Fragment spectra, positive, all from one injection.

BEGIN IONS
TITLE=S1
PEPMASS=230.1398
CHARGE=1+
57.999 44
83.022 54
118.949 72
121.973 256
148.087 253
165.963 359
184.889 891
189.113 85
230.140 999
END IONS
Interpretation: Ion formula probably C12H16N5+. This ion alone may not settle the call. Some main peaks are unassigned, so the spectrum may be mixed. It comes off at 446 s.

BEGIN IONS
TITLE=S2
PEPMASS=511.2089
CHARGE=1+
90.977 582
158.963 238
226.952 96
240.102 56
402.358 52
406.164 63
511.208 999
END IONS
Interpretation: Ion formula probably C30H32NaO6+. A better scan would help confirm this. It comes off at 447 s.

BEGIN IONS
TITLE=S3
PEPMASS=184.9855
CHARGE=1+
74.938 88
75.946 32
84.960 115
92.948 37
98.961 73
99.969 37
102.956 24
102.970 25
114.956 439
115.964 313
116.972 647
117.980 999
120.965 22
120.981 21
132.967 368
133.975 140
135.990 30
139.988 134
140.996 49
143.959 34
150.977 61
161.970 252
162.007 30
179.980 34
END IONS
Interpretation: Likely inorganic or metal-containing ion. It comes off at 447 s.

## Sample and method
Sample: blank injection
